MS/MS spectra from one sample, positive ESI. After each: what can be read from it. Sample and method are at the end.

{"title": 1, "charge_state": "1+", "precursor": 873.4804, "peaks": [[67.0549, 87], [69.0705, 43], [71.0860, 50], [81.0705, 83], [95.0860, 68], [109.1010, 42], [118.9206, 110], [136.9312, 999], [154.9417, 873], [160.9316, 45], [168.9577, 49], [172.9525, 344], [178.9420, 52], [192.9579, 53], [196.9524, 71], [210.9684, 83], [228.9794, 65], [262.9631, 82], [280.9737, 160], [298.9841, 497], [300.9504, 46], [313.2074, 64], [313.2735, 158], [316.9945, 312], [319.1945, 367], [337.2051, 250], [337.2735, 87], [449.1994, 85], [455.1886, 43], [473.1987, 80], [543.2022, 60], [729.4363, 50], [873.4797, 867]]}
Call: Low-mass fragments fit 95.0860 C7H11+, 81.0705 C6H9+, 71.0860 C5H11+, 67.0549 C5H7+. No formula scored well. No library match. Observed at 11.7 min. CE 40.

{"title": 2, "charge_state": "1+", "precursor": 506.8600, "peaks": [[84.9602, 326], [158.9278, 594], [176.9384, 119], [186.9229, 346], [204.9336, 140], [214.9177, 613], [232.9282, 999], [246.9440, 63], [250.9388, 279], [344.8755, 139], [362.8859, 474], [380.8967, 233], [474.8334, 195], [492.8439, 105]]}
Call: Likely inorganic or metal-containing ion. Observed at 11.7 min. CE 40.

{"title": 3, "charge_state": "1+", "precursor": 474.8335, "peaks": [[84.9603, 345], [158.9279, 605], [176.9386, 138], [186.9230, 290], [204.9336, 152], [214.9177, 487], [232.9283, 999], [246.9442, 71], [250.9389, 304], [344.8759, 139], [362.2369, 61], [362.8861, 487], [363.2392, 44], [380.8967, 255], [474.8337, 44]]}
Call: Likely inorganic or metal-containing ion. Observed at 11.7 min. CE 40.

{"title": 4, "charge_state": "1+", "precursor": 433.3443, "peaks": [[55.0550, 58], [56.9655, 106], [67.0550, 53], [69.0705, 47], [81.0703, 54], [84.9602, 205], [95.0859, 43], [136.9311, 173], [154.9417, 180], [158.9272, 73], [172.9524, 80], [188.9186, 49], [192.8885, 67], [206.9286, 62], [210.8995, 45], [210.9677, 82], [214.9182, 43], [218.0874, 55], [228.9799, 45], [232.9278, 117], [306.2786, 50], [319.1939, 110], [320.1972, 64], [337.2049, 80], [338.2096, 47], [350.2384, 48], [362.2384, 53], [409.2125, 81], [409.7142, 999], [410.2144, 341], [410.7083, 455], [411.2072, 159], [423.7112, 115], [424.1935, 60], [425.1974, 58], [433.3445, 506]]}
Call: Ion formula probably C29H46NaO+. Another ion of the same compound would help confirm this. Much of the strong signal is not assigned to this ion. The spectrum may be mixed. Observed at 11.7 min. CE 40.

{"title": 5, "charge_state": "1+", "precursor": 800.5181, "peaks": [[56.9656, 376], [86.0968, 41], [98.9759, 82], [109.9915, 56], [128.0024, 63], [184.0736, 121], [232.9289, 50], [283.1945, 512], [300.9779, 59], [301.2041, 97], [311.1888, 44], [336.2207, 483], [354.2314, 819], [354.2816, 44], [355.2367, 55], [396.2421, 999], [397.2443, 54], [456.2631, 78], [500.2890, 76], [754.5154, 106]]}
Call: Ion formula probably C44H76NNaO8P+. Another ion of the same compound would help confirm this. Observed at 11.7 min. CE 40.
Peak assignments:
- 754.5154 = C43H74NNaO6P+
- 283.1945 = C19H25NO+•
- 86.0968 = C5H12N+

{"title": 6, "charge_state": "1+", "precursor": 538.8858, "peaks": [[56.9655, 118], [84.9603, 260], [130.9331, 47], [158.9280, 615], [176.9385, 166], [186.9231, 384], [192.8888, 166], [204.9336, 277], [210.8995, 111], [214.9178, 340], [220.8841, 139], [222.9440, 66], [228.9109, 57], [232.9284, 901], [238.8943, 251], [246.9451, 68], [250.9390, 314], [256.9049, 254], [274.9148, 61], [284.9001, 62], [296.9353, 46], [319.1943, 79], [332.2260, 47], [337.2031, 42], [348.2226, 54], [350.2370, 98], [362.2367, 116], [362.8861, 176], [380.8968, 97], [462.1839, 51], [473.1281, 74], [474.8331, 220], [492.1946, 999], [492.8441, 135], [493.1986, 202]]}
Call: Likely inorganic or metal-containing ion. The spectrum may be mixed. Observed at 11.7 min. CE 40.

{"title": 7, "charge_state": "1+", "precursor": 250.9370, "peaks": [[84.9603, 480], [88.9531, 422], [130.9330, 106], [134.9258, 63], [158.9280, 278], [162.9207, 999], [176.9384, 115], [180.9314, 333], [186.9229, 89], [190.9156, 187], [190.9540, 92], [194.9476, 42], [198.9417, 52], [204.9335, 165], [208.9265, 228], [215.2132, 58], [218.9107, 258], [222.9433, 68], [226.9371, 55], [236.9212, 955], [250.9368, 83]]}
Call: Likely inorganic or metal-containing ion. Observed at 11.7 min. CE 40.

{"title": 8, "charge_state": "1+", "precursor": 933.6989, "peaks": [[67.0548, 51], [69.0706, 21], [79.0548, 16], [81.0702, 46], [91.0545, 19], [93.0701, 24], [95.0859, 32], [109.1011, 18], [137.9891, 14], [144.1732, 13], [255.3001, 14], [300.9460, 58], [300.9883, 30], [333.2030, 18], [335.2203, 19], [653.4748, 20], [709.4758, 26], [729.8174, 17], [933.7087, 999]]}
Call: Low-mass fragments fit 109.1011 C8H13+, 95.0859 C7H11+, 93.0701 C7H9+, 91.0545 C7H7+, 81.0702 C6H9+, 79.0548 C6H7+, 69.0706 C5H9+, 67.0548 C5H7+. No formula scored well. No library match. Observed at 11.7 min. CE 40.

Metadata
Species: Triticum aestivum
MS platform: Thermo Q Exactive HF-X Orbitrap
Sample: extract: 80% methanol; strain: Zhoumai 22; method: positive polarity, C18; material: grain; cultivar: ZM22; chromatography: Reversed phase; Thermo Hypersil GOLD C18 (100 x 2.1mm, 1.9um)
Title: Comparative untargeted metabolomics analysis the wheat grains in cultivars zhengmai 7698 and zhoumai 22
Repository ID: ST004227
